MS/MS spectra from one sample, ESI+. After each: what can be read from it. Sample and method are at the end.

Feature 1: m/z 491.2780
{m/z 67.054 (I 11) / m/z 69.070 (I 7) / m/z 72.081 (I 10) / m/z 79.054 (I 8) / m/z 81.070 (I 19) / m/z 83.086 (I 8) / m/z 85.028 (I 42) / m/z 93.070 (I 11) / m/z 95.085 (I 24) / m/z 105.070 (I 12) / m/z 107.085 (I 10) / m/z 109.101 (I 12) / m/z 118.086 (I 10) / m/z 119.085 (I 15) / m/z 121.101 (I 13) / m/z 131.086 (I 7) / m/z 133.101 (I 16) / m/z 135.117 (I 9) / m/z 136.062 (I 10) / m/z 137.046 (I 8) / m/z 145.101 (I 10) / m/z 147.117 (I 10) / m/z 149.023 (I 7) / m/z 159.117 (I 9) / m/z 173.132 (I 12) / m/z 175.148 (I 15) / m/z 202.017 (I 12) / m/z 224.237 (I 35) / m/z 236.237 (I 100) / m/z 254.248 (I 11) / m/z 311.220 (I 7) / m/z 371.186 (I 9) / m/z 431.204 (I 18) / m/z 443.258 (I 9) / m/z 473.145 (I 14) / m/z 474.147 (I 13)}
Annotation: Low-mass fragments fit 173.132 C13H17+, 159.117 C12H15+, 147.117 C11H15+, 145.101 C11H13+, 137.046 C5H5N4O+, 136.062 C5H6N5+, 135.117 C10H15+, 131.086 C10H11+, 121.101 C9H13+, 119.085 C9H11+, 118.086 C5H12NO2+, 109.101 C8H13+, 107.085 C8H11+, 105.070 C8H9+, 95.085 C7H11+, 93.070 C7H9+, 85.028 C4H5O2+, 83.086 C6H11+, 81.070 C6H9+, 79.054 C6H7+, 72.081 C4H10N+, 69.070 C5H9+, 67.054 C5H7+. Ranked ion formulas (unconfirmed): C23H43N2O7S+, score 0.08. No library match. tR 5.3 min.

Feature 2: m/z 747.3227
{m/z 241.133 (I 14) <C15H17N2O+> / m/z 299.138 (I 100) <C17H19N2O3+> / m/z 300.141 (I 8) / m/z 443.181 (I 4) <C23H27N2O7+> / m/z 461.192 (I 23) <C23H29N2O8+>}
Annotation: [M+H]+ of C39H46N4O11; a weak lead is C=CC1=C(C)C(=Cc2[nH]c(Cc3[nH]c(C=C4NC(=O)C(C)=C4C=C)c(C)c3CCC(=O)OCC3OC(O)C(O)C(O)C3O)c(CCC(=O)O)c2C)NC1=O or something close to it. (p = 0.52). tR 5.2 min.
Chance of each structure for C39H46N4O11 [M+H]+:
C=CC1=C(C)C(=Cc2[nH]c(Cc3[nH]c(C=C4NC(=O)C(C)=C4C=C)c(C)c3CCC(=O)OCC3OC(O)C(O)C(O)C3O)c(CCC(=O)O)c2C)NC1=O: 0.08
C=CC1=C(C)C(=Cc2[nH]c(Cc3[nH]c(C=C4NC(=O)C(C)=C4C=C)c(C)c3CCC(=O)O)c(CCC(=O)OC3OC(CO)C(O)C(O)C3O)c2C)NC1=O: 0.08
C=CC1=C(C)C(=Cc2[nH]c(Cc3[nH]c(C=C4NC(=O)C(C)=C4C=C)c(C)c3CCC(=O)O)c(CCC(=O)OC3C(O)OC(CO)C(O)C3O)c2C)NC1=O (in silico): 0.03
none of these: 0.81

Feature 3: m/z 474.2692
{m/z 55.055 (I 9) <C4H7+> / m/z 60.081 (I 9) <C3H10N+> / m/z 69.070 (I 22) <C5H9+> / m/z 81.070 (I 31) <C6H9+> / m/z 83.085 (I 15) <C6H11+> / m/z 84.081 (I 17) <C5H10N+> / m/z 85.028 (I 100) <C4H5O2+> / m/z 87.044 (I 38) <C4H7O2+> / m/z 89.060 (I 52) <C4H9O2+> / m/z 93.070 (I 24) <C7H9+> / m/z 95.085 (I 25) <C7H11+> / m/z 103.039 (I 31) <C4H7O3+> / m/z 105.070 (I 10) <C8H9+> / m/z 107.085 (I 29) <C8H11+> / m/z 109.101 (I 22) <C8H13+> / m/z 119.085 (I 24) <C9H11+> / m/z 121.101 (I 18) <C9H13+> / m/z 123.116 (I 10) <C9H15+> / m/z 133.086 (I 29) / m/z 133.101 (I 19) / m/z 135.117 (I 15) <C10H15+> / m/z 145.101 (I 17) <C11H13+> / m/z 147.044 (I 26) <C9H7O2+> / m/z 147.116 (I 24) <C11H15+> / m/z 165.091 (I 20) <C10H13O2+> / m/z 172.075 (I 9) <C11H10NO+> / m/z 189.163 (I 22) <C14H21+> / m/z 229.143 (I 18) <C12H21O4+> / m/z 231.137 (I 23) <C15H19O2+> / m/z 251.125 (I 20) / m/z 275.163 (I 14) / m/z 307.190 (I 22) <C18H27O4+> / m/z 387.112 (I 18) / m/z 387.165 (I 9) <C18H27O9+ loss of C5H13N> / m/z 393.226 (I 29) <C22H33O6+ loss of CH7NO3> / m/z 439.231 (I 17) <C23H35O8+ loss of H2O + NH3>}
Annotation: Best ion formula, uncertain: C23H40NO9+. (p = 0.55). tR 4.5 min.

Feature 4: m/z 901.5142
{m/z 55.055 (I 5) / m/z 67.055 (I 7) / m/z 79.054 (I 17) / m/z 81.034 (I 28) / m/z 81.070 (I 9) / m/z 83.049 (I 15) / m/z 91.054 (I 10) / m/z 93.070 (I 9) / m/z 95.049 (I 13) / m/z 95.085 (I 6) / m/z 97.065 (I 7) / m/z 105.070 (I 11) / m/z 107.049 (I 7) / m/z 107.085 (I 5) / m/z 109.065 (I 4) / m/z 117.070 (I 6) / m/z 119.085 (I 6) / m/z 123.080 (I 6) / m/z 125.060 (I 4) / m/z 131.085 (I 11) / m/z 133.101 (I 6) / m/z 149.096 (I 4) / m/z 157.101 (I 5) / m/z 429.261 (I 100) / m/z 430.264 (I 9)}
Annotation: Low-mass fragments fit 157.101 C12H13+, 131.085 C10H11+, 123.080 C8H11O+, 119.085 C9H11+, 117.070 C9H9+, 107.085 C8H11+, 107.049 C7H7O+, 105.070 C8H9+, 97.065 C6H9O+, 95.085 C7H11+, 95.049 C6H7O+, 93.070 C7H9+, 91.054 C7H7+, 83.049 C5H7O+, 81.070 C6H9+, 81.034 C5H5O+, 79.054 C6H7+, 67.055 C5H7+, 55.055 C4H7+. No confident formula. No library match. tR 4.6 min.

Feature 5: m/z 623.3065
{m/z 67.054 (I 7) <C5H7+> / m/z 73.028 (I 30) <C3H5O2+> / m/z 79.054 (I 7) <C6H7+> / m/z 81.034 (I 7) <C5H5O+> / m/z 81.070 (I 15) <C6H9+> / m/z 83.049 (I 6) <C5H7O+> / m/z 87.044 (I 27) <C4H7O2+> / m/z 89.060 (I 100) / m/z 95.085 (I 6) <C7H11+> / m/z 102.067 (I 12) / m/z 105.070 (I 12) <C8H9+> / m/z 124.076 (I 13) <C7H10NO+> / m/z 131.085 (I 7) <C10H11+> / m/z 133.086 (I 41) / m/z 138.091 (I 14) <C8H12NO+> / m/z 165.091 (I 34) <C10H13O2+> / m/z 166.087 (I 13) <C9H12NO2+> / m/z 170.190 (I 29) <C11H24N+> / m/z 177.112 (I 15) / m/z 180.103 (I 10) <C10H14NO2+> / m/z 216.196 (I 26) <C12H26NO2+> / m/z 287.138 (I 7) <C16H19N2O3+> / m/z 289.153 (I 15) / m/z 299.138 (I 66) <C17H19N2O3+> / m/z 301.154 (I 80) <C17H21N2O3+> / m/z 305.149 (I 21) <C16H21N2O4+> / m/z 317.148 (I 6) <C17H21N2O4+> / m/z 325.115 (I 31) <C13H17N4O6+> / m/z 333.143 (I 13) <C17H21N2O5+> / m/z 414.177 (I 17) <C22H26N2O6+•> / m/z 447.344 (I 7) / m/z 468.212 (I 51) <C25H30N3O6+> / m/z 480.215 (I 7) <C31H30NO4+> / m/z 498.223 (I 7) <C26H32N3O7+> / m/z 499.230 (I 6) / m/z 605.294 (I 14) <C33H41N4O7+ loss of H2O>}
Annotation: Best ion formula, uncertain: C33H43N4O8+. (p = 0.78). tR 4.6 min.

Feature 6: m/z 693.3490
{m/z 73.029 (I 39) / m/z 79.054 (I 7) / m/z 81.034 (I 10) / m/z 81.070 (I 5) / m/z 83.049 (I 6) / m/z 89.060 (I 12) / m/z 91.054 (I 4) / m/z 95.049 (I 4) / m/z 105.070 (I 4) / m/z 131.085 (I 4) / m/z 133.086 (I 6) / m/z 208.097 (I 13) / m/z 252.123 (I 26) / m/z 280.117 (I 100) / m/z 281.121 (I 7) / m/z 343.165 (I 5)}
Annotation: Low-mass fragments fit 89.060 C4H9O2+, 83.049 C5H7O+, 81.034 C5H5O+, 79.054 C6H7+, 73.029 C3H5O2+. No confident formula. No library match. tR 4.5 min.

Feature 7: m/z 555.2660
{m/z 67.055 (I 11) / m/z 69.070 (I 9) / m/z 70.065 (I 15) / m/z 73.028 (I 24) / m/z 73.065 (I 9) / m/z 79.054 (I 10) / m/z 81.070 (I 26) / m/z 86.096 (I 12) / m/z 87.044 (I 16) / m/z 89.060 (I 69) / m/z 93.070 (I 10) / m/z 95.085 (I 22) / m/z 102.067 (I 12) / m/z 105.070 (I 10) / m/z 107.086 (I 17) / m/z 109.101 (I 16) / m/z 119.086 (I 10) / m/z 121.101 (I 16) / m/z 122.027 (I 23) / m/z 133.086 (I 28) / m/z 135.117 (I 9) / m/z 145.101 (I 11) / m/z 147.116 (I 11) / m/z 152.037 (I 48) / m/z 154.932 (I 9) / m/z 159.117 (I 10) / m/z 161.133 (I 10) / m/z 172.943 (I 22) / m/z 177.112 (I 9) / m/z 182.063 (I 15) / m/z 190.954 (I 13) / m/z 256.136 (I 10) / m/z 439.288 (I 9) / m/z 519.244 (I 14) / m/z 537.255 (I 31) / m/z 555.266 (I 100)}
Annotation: Losses from the precursor: H2O to 537.255, 2 H2O to 519.244. Low-mass fragments fit 161.133 C12H17+, 159.117 C12H15+, 145.101 C11H13+, 135.117 C10H15+, 121.101 C9H13+, 119.086 C9H11+, 109.101 C8H13+, 107.086 C8H11+, 105.070 C8H9+, 95.085 C7H11+, 93.070 C7H9+, 89.060 C4H9O2+, 87.044 C4H7O2+, 86.096 C5H12N+, 81.070 C6H9+, 79.054 C6H7+, 73.065 C4H9O+, 73.028 C3H5O2+, 70.065 C4H8N+, 69.070 C5H9+, 67.055 C5H7+. No confident formula. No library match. tR 4.7 min.

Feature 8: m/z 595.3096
{m/z 67.054 (I 24) <C5H7+> / m/z 79.054 (I 18) <C6H7+> / m/z 81.070 (I 65) <C6H9+> / m/z 85.065 (I 23) <C5H9O+> / m/z 87.044 (I 16) <C4H7O2+> / m/z 89.060 (I 51) <C4H9O2+> / m/z 93.070 (I 27) <C7H9+> / m/z 95.085 (I 59) <C7H11+> / m/z 105.070 (I 19) <C8H9+> / m/z 107.085 (I 37) <C8H11+> / m/z 109.101 (I 49) <C8H13+> / m/z 119.085 (I 20) <C9H11+> / m/z 121.101 (I 32) <C9H13+> / m/z 123.117 (I 21) <C9H15+> / m/z 133.086 (I 24) / m/z 133.101 (I 21) / m/z 135.117 (I 34) <C10H15+> / m/z 141.018 (I 48) <C6H5O4+> / m/z 145.101 (I 20) <C11H13+> / m/z 147.117 (I 34) <C11H15+> / m/z 149.132 (I 24) <C11H17+> / m/z 161.133 (I 37) <C12H17+> / m/z 163.148 (I 23) <C12H19+> / m/z 175.148 (I 24) <C13H19+> / m/z 189.164 (I 24) <C14H21+> / m/z 199.148 (I 23) <C15H19+> / m/z 201.164 (I 34) <C15H21+> / m/z 203.180 (I 20) <C15H23+> / m/z 213.970 (I 16) / m/z 215.180 (I 32) <C16H23+> / m/z 255.210 (I 33) <C19H27+> / m/z 283.241 (I 22) <C21H31+> / m/z 365.320 (I 38) <C27H41+> / m/z 383.331 (I 100) / m/z 401.341 (I 61) / m/z 595.309 (I 67) <C29H48NaO11+ precursor>}
Annotation: Ion C29H48NaO11+, likely [M+Na]+ of C29H48O11; structure open. This ion alone may not settle the call. (p = 0.74). tR 5.1 min.

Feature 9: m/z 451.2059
{m/z 57.070 (I 15) <C4H9+> / m/z 67.055 (I 6) <C5H7+> / m/z 71.086 (I 9) <C5H11+> / m/z 72.081 (I 7) / m/z 81.070 (I 8) <C6H9+> / m/z 83.086 (I 5) <C6H11+> / m/z 85.101 (I 7) <C6H13+> / m/z 86.096 (I 6) / m/z 93.070 (I 5) <C7H9+> / m/z 95.085 (I 16) <C7H11+> / m/z 105.070 (I 4) <C8H9+> / m/z 109.101 (I 11) <C8H13+> / m/z 115.036 (I 4) <C3H8NaO3+> / m/z 119.086 (I 4) <C9H11+> / m/z 121.101 (I 5) <C9H13+> / m/z 133.101 (I 5) / m/z 149.133 (I 4) <C11H17+> / m/z 175.148 (I 4) <C13H19+> / m/z 176.992 (I 53) <C3H7NaO5P+> / m/z 183.174 (I 5) <C12H23O+> / m/z 187.108 (I 13) / m/z 195.003 (I 100) <C3H9NaO6P+> / m/z 257.211 (I 83) <C15H29O3+> / m/z 258.214 (I 5) / m/z 269.040 (I 8) <C6H15NaO8P+> / m/z 297.202 (I 5) <C15H30NaO4+> / m/z 359.159 (I 16) <C15H29NaO6P+ loss of C3H8O3> / m/z 377.169 (I 4) <C15H31NaO7P+ loss of C3H6O2> / m/z 383.166 (I 5) / m/z 433.196 (I 8) <C18H35NaO8P+ loss of H2O> / m/z 451.206 (I 71) <C18H37NaO9P+ precursor>}
Annotation: Probably LPG 12:0, C18H37O9P, as [M+Na]+. (p = 0.74). tR 4.8 min.

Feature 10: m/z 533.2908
{m/z 55.055 (I 4) <C4H7+> / m/z 69.034 (I 4) <C4H5O+> / m/z 69.070 (I 7) <C5H9+> / m/z 81.070 (I 5) <C6H9+> / m/z 83.086 (I 8) <C6H11+> / m/z 84.044 (I 4) / m/z 85.028 (I 84) <C4H5O2+> / m/z 86.032 (I 4) / m/z 87.044 (I 8) <C4H7O2+> / m/z 89.060 (I 8) <C4H9O2+> / m/z 95.086 (I 4) <C7H11+> / m/z 97.101 (I 9) <C7H13+> / m/z 103.039 (I 14) <C4H7O3+> / m/z 131.070 (I 5) <C6H11O3+> / m/z 131.085 (I 5) <C10H11+> / m/z 133.086 (I 4) / m/z 145.101 (I 5) <C11H13+> / m/z 173.096 (I 6) <C12H13O+> / m/z 177.165 (I 4) <C13H21+> / m/z 275.110 (I 4) <C10H20NaO7+> / m/z 297.206 (I 5) <C17H29O4+> / m/z 363.164 (I 4) / m/z 407.188 (I 4) <C16H32NaO10+> / m/z 475.288 (I 8) / m/z 533.292 (I 100) <C24H46NaO11+ precursor>}
Annotation: Best ion formula, uncertain: C24H46NaO11+. This scan alone may not settle the call. (p = 0.79). tR 5.2 min.
Chance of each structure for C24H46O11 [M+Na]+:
CCCCCCCC(=O)OCCOCCOCCOCCOCCOCCOCCOCC(=O)O: 0.32
CCCCC(CC)C(=O)OCCOCCOCCOCCOCCOCCOCCOCC(=O)O: 0.08
none of these: 0.60

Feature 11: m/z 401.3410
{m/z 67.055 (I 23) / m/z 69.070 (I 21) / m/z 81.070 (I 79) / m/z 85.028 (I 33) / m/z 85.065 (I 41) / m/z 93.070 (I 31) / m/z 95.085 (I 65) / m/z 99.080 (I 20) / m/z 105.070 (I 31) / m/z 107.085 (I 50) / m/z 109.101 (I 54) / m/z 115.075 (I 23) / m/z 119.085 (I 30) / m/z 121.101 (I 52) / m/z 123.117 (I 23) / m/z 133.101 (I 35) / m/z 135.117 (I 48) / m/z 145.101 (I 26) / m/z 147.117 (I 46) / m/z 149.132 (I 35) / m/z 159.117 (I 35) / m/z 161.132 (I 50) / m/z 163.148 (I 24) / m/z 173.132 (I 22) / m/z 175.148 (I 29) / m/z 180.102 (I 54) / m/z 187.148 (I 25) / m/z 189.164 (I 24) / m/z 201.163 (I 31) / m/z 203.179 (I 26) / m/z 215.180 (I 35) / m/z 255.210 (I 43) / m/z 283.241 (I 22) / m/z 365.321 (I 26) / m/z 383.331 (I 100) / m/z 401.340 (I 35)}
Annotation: Losses from the precursor: H2O to 383.331, 2 H2O to 365.321. Low-mass fragments fit 173.132 C13H17+, 163.148 C12H19+, 161.132 C12H17+, 159.117 C12H15+, 149.132 C11H17+, 147.117 C11H15+, 145.101 C11H13+, 135.117 C10H15+, 123.117 C9H15+, 121.101 C9H13+, 119.085 C9H11+, 115.075 C6H11O2+, 109.101 C8H13+, 107.085 C8H11+, 105.070 C8H9+, 99.080 C6H11O+, 95.085 C7H11+, 93.070 C7H9+, 85.065 C5H9O+, 85.028 C4H5O2+, 81.070 C6H9+, 69.070 C5H9+, 67.055 C5H7+. No confident formula. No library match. tR 5.0 min.

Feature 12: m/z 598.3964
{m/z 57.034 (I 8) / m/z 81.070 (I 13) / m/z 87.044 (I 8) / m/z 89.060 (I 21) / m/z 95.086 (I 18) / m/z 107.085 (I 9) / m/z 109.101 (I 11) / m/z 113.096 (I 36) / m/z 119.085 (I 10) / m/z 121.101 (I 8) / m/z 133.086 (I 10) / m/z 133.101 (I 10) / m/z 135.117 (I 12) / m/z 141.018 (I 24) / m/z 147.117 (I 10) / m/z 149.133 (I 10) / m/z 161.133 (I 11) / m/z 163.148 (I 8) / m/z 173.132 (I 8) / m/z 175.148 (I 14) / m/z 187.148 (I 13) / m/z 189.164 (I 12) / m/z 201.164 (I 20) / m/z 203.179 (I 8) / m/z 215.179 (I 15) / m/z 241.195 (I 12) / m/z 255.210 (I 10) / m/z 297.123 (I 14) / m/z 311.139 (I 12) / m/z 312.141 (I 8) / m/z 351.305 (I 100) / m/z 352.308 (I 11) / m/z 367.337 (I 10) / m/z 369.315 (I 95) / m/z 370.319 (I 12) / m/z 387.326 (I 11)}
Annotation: Low-mass fragments fit 173.132 C13H17+, 163.148 C12H19+, 161.133 C12H17+, 149.133 C11H17+, 147.117 C11H15+, 135.117 C10H15+, 121.101 C9H13+, 119.085 C9H11+, 113.096 C7H13O+, 109.101 C8H13+, 107.085 C8H11+, 95.086 C7H11+, 89.060 C4H9O2+, 87.044 C4H7O2+, 81.070 C6H9+, 57.034 C3H5O+. No confident formula. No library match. tR 5.7 min.

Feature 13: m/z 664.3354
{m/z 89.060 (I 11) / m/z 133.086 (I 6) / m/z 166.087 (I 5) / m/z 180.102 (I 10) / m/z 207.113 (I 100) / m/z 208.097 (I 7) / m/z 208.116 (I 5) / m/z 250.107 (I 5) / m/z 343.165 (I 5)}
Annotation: Low-mass fragments fit 89.060 C4H9O2+. No confident formula. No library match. tR 4.4 min.

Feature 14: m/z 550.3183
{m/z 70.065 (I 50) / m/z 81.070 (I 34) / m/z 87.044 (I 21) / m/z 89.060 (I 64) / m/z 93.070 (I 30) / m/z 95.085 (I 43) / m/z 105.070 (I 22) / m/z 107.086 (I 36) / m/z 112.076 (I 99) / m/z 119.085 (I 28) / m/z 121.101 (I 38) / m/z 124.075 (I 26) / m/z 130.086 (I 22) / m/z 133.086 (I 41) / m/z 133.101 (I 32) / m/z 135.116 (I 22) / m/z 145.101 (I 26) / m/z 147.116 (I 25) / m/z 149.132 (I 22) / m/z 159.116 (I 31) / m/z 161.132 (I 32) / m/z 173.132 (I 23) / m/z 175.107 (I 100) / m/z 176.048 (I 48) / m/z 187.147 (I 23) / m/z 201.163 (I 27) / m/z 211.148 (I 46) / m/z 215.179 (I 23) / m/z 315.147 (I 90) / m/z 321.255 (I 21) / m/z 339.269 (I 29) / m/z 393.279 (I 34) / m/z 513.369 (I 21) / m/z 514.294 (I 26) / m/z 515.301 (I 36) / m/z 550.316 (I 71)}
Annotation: Low-mass fragments fit 173.132 C13H17+, 161.132 C12H17+, 159.116 C12H15+, 149.132 C11H17+, 147.116 C11H15+, 145.101 C11H13+, 135.116 C10H15+, 130.086 C6H12NO2+, 124.075 C7H10NO+, 121.101 C9H13+, 119.085 C9H11+, 112.076 C6H10NO+, 107.086 C8H11+, 105.070 C8H9+, 95.085 C7H11+, 93.070 C7H9+, 89.060 C4H9O2+, 87.044 C4H7O2+, 81.070 C6H9+, 70.065 C4H8N+. No confident formula. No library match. tR 4.8 min.

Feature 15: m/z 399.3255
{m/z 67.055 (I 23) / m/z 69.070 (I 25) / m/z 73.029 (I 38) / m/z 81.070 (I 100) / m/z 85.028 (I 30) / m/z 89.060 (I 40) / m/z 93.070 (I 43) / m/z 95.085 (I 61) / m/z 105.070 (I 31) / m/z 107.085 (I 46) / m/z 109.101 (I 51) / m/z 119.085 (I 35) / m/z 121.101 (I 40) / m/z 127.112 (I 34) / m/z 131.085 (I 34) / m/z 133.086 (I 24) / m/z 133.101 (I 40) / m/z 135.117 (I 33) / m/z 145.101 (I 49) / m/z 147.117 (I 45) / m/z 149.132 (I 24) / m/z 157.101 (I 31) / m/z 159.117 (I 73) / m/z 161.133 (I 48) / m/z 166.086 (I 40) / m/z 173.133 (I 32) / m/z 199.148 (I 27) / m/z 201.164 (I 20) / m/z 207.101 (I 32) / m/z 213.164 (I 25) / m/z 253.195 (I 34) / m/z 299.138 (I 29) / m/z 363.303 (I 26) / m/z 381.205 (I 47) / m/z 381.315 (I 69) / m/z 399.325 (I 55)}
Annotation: Losses from the precursor: H2O to 381.315. Low-mass fragments fit 173.133 C13H17+, 161.133 C12H17+, 159.117 C12H15+, 157.101 C12H13+, 149.132 C11H17+, 147.117 C11H15+, 145.101 C11H13+, 135.117 C10H15+, 131.085 C10H11+, 127.112 C8H15O+, 121.101 C9H13+, 119.085 C9H11+, 109.101 C8H13+, 107.085 C8H11+, 105.070 C8H9+, 95.085 C7H11+, 93.070 C7H9+, 89.060 C4H9O2+, 85.028 C4H5O2+, 81.070 C6H9+, 73.029 C3H5O2+, 69.070 C5H9+, 67.055 C5H7+. No confident formula. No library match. tR 4.5 min.

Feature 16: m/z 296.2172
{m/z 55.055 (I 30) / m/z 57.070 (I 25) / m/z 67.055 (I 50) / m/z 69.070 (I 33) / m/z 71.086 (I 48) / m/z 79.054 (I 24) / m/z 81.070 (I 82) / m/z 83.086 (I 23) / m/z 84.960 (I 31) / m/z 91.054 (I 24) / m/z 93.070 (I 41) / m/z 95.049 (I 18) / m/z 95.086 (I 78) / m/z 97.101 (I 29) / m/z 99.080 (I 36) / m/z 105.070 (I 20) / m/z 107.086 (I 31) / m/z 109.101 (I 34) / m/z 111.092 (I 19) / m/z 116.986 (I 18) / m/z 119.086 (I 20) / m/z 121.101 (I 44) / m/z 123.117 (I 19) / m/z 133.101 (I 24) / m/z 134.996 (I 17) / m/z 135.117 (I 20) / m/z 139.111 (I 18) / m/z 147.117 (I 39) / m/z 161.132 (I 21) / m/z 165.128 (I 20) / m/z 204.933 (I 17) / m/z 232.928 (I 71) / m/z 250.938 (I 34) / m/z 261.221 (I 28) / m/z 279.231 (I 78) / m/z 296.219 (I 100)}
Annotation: Low-mass fragments fit 161.132 C12H17+, 147.117 C11H15+, 135.117 C10H15+, 123.117 C9H15+, 121.101 C9H13+, 119.086 C9H11+, 111.092 C6H11N2+, 109.101 C8H13+, 107.086 C8H11+, 105.070 C8H9+, 97.101 C7H13+, 95.086 C7H11+, 95.049 C6H7O+, 93.070 C7H9+, 91.054 C7H7+, 83.086 C6H11+, 81.070 C6H9+, 79.054 C6H7+, 71.086 C5H11+, 69.070 C5H9+, 67.055 C5H7+, 57.070 C4H9+, 55.055 C4H7+. No confident formula. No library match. tR 5.6 min.

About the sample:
Organism: Homo sapiens
MS platform: Q Exactive
Study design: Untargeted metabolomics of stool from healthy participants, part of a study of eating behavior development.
Material: stool
Method: C18 RP-UHPLC, Q Exactive, positive mode
Extract: ethanol-water (9:1)
Clinical group: healthy
Dataset: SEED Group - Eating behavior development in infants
